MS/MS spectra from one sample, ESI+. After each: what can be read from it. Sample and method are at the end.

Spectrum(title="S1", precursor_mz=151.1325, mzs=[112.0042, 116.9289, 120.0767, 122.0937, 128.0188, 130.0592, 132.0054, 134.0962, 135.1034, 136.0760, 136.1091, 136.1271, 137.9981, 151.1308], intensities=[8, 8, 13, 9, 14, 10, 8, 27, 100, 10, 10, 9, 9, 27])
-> Unknown. Elutes at 0.0 min.

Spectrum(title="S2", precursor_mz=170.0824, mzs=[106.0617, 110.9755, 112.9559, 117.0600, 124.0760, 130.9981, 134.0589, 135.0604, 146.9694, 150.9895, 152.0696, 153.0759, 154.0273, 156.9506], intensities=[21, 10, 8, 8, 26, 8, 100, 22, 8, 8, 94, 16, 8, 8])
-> Likely formula C8H11NO3 ([M+H]+, ion C8H12NO3+). This scan alone may not settle the call. Elutes at 0.4 min.
Structure candidates for C8H11NO3 [M+H]+, most likely first: pyridoxine, Cc1ncc(CO)c(CO)c1O: 0.29; 2,5-bis(hydroxymethyl)-4-methylpyridin-3-ol, Cc1c(CO)cnc(CO)c1O: 0.03; other: 0.68
Fragment ions: 124.0760: C7H10NO+; 134.0589: C8H8NO+; 152.0696: C8H10NO2+

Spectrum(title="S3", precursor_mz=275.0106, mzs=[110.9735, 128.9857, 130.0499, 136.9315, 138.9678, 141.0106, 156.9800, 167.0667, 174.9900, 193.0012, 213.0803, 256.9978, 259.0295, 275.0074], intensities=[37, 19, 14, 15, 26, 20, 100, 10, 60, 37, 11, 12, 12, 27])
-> Likely metal adduct ion. This scan alone may not settle the call. Elutes at 0.4 min.

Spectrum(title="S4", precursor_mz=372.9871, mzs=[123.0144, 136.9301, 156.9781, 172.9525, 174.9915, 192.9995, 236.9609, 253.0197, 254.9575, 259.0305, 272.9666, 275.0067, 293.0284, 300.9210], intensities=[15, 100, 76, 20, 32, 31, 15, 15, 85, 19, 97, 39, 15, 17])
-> Precursor loses SO3 to 293.0284, H3PO4 to 275.0067. Elutes at 0.4 min.

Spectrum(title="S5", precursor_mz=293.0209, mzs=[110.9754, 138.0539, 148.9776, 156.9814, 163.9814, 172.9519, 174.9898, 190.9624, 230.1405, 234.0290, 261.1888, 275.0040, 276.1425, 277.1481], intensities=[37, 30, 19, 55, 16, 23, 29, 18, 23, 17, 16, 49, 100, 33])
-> Not annotated. Elutes at 0.5 min.

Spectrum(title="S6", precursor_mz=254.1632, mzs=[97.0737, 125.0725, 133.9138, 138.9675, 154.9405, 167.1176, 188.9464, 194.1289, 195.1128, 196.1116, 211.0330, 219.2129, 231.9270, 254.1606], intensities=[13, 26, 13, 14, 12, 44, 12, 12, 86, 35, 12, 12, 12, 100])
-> Ion formula C11H20N5O2+; adduct and structure open. This scan alone may not settle the call. Elutes at 0.6 min.

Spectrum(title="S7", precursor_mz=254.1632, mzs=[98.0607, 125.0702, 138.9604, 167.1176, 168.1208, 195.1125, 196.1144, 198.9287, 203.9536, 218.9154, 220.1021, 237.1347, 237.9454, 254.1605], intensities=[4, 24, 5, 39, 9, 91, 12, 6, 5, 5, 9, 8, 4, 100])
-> Tentatively Verpacamide A, NC(N)=NCCCC1NC(=O)C2CCCN2C1=O or a related isomer (C11H19N5O2, [M+H]+). Likely class: Carboxylic acids and derivatives. This scan alone may not settle the call. Elutes at 0.6 min.
Structure candidates for C11H19N5O2 [M+H]+, most likely first: Verpacamide A, NC(N)=NCCCC1NC(=O)C2CCCN2C1=O: 0.60; other: 0.40
Fragment ions: 98.0607: C5H8NO+; 125.0702: C6H9N2O+; 167.1176: C9H15N2O+; 195.1125: C10H15N2O2+; 237.1347: C11H17N4O2+; 254.1605: C11H20N5O2+ precursor

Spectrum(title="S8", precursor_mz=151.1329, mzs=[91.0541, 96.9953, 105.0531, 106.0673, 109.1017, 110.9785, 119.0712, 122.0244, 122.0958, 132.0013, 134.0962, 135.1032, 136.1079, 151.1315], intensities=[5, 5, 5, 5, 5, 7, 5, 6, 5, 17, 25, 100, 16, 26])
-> Unknown. Elutes at 0.7 min.

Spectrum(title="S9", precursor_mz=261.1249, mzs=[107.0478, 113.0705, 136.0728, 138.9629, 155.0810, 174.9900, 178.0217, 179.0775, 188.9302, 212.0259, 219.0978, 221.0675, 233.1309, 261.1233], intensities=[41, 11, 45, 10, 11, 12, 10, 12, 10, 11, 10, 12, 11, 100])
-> Best ion formula, uncertain: C14H17N2O3+. Elutes at 1.7 min.

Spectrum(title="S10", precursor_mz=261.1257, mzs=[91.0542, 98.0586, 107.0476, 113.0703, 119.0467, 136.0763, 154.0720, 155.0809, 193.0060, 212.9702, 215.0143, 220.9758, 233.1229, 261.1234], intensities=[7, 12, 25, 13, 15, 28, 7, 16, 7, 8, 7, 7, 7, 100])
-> Tentatively cyclo(tyrosyl-prolyl), O=C1NC(Cc2ccc(O)cc2)C(=O)N2CCCC12 or a related isomer (C14H16N2O3, [M+H]+). Elutes at 1.8 min.

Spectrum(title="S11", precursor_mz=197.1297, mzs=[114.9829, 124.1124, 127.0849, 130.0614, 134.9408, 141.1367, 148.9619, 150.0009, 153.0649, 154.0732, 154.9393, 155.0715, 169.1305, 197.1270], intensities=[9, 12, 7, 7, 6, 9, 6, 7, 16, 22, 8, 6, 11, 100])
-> Best ion formula, uncertain: C10H17N2O2+. Elutes at 1.8 min.

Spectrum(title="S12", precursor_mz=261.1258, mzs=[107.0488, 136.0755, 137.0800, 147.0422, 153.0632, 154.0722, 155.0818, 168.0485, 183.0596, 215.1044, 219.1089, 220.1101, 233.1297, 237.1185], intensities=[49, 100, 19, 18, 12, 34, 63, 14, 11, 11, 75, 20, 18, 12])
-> Tentatively cyclo(tyrosyl-prolyl), O=C1NC(Cc2ccc(O)cc2)C(=O)N2CCCC12 or a related isomer (C14H16N2O3, [M+H]+). This scan alone may not settle the call. Elutes at 1.9 min.
Structure candidates for C14H16N2O3 [M+H]+, most likely first: cyclo(tyrosyl-prolyl), O=C1NC(Cc2ccc(O)cc2)C(=O)N2CCCC12: 0.52; other: 0.48
Fragment ions: 107.0488: C7H7O+; 136.0755: C8H10NO+; 147.0422: C9H7O2+; 155.0818: C7H11N2O2+; 233.1297: C13H17N2O2+

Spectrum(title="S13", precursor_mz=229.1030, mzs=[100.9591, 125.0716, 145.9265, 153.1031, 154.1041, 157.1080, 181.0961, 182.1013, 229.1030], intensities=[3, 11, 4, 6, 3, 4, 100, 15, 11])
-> Tentatively cyclo(methionylpropyl), CSCCC1NC(=O)C2CCCN2C1=O or a related isomer (C10H16N2O2S, [M+H]+). This scan alone may not settle the call. Elutes at 2.6 min.
Structure candidates for C10H16N2O2S [M+H]+, most likely first: cyclo(methionylpropyl), CSCCC1NC(=O)C2CCCN2C1=O: 0.55; other: 0.45
Fragment ions: 125.0716: C6H9N2O+; 153.1031: C8H13N2O+; 181.0961: C9H13N2O2+

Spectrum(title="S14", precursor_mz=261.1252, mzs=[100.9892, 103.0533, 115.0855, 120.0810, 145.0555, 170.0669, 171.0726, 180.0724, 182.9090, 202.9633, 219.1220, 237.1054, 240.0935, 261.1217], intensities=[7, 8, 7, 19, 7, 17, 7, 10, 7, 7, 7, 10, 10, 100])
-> Ion formula C14H17N2O3+; adduct and structure open. This scan alone may not settle the call. Elutes at 3.1 min.

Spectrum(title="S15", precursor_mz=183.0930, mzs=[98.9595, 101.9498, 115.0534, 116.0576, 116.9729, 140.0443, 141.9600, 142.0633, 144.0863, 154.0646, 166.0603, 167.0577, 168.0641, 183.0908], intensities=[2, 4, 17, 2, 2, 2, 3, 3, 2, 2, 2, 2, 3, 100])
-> Tentatively Harman, Cc1nccc2c1[nH]c1ccccc12 (C12H10N2, [M+H]+). Elutes at 3.4 min.

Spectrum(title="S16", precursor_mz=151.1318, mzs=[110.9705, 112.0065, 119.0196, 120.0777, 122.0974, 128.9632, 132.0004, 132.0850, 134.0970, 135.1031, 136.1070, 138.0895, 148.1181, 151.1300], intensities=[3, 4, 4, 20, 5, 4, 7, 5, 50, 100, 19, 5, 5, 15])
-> Best ion formula, uncertain: C10H16N+. What was isolated is the M+1 isotope of that ion. Elutes at 4.7 min.

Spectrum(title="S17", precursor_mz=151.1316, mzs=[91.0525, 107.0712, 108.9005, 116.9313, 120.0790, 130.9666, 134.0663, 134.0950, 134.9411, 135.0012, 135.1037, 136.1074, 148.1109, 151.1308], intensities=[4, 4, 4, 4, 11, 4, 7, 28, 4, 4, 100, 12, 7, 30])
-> Best ion formula, uncertain: C10H16N+. What was isolated is the M+1 isotope of that ion. Elutes at 5.2 min.

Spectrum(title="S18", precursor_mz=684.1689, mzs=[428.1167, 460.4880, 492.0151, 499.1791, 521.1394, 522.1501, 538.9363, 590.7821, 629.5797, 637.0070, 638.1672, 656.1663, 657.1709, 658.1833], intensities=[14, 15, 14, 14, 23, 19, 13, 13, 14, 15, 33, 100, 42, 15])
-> Precursor loses CO to 656.1663. Elutes at 7.9 min.

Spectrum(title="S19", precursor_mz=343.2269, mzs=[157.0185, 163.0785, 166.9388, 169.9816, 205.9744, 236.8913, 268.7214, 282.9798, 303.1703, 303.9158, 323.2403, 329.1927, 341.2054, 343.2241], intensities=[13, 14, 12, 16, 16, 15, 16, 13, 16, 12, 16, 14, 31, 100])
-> Best ion formula, uncertain: C20H32NaO3+. This ion alone may not settle the call. Some main peaks are unassigned, so the spectrum may be mixed. Elutes at 8.8 min.

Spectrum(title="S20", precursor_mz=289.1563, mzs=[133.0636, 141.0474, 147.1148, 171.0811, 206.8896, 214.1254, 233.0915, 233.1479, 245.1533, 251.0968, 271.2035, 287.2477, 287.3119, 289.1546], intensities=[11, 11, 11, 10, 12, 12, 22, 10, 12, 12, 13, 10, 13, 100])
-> Best ion formula, uncertain: C12H27NaO4P+. This scan alone may not settle the call. Elutes at 8.9 min.

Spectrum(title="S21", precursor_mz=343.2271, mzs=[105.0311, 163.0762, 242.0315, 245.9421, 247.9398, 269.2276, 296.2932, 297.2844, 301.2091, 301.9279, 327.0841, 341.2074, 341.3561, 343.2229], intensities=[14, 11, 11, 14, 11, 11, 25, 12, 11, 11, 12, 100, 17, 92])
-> Best ion formula, uncertain: C20H32NaO3+. This scan alone may not settle the call. Elutes at 9.2 min.

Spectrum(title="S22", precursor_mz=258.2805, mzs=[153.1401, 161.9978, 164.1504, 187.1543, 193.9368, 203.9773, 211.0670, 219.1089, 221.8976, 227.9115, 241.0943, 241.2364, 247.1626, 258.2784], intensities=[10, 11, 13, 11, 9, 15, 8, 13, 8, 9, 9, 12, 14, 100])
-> Best ion formula, uncertain: C16H36NO+. This scan alone may not settle the call. Elutes at 9.3 min.

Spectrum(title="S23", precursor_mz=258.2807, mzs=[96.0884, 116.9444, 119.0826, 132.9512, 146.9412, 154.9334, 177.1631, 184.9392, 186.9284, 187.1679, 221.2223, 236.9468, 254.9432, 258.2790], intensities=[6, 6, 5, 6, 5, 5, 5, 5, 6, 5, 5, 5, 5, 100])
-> Best ion formula, uncertain: C16H36NO+. This scan alone may not settle the call. Elutes at 9.3 min.

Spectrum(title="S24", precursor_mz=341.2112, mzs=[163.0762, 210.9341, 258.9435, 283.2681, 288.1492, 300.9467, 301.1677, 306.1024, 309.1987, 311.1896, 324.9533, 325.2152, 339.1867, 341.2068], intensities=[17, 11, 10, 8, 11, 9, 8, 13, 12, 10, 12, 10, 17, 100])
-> Best ion formula, uncertain: C22H29O3+. This scan alone may not settle the call. Elutes at 9.4 min.

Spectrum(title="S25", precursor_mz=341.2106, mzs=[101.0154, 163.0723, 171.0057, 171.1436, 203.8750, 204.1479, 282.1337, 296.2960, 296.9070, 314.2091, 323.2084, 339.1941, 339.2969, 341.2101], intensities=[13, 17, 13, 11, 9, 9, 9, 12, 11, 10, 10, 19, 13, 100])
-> Best ion formula, uncertain: C22H29O3+. This scan alone may not settle the call. Elutes at 9.5 min.

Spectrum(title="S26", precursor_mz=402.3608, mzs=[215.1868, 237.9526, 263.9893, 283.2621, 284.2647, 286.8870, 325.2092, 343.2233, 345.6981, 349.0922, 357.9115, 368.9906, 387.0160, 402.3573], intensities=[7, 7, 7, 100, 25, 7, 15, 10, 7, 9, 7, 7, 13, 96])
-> Tentatively 2-hexadecanoyloxyethyl-bis(2-hydroxyethyl)-methylazanium, CCCCCCCCCCCCCCCC(=O)OCC[N+](C)(CCO)CCO or a related isomer (C23H48NO4, [M]+). This scan alone may not settle the call. Elutes at 9.5 min.
Structure candidates, most likely first: 2-hexadecanoyloxyethyl-bis(2-hydroxyethyl)-methylazanium, CCCCCCCCCCCCCCCC(=O)OCC[N+](C)(CCO)CCO as [M]+: 0.64; 2-[2-[2-(methylamino)ethoxy]ethoxy]ethyl hexadecanoate, CCCCCCCCCCCCCCCC(=O)OCCOCCOCCNC as [M+H]+: 0.03; other: 0.33
Fragment ions: 283.2621: C18H35O2+; 402.3573: C23H48NO4+ precursor

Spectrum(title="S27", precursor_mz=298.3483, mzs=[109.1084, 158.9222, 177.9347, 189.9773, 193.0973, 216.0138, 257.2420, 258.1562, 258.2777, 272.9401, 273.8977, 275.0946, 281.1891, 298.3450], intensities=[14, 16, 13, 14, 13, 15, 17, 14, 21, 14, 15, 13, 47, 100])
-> Best ion formula, uncertain: C20H44N+. Some main peaks are unassigned, so the spectrum may be mixed. Elutes at 9.5 min.

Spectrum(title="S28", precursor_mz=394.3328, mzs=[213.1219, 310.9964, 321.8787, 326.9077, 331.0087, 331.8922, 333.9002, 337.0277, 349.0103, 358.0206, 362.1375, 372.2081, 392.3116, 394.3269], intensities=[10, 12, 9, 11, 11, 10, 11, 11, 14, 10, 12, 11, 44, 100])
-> Ion formula C22H45NNaO3+; adduct and structure open. This ion alone may not settle the call. Elutes at 9.7 min.

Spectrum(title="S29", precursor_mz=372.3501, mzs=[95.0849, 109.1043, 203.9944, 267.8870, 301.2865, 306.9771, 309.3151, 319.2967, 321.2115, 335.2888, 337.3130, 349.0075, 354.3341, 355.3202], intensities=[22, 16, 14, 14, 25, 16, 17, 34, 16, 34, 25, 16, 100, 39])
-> Ion formula C22H46NO3+; adduct and structure open. Elutes at 9.7 min.

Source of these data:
Source given for the study: mixed oral bacterial isolates
Acquired on: maXis
Preparation in this study: Biofilm ethyl acetate extraction, then acetonitrile/methanol; UHPLC Kinetex C18 with maXis qTOF, positive ESI, m/z 100-2000, data-dependent MS/MS.
Run details: material: biofilm extract
Study: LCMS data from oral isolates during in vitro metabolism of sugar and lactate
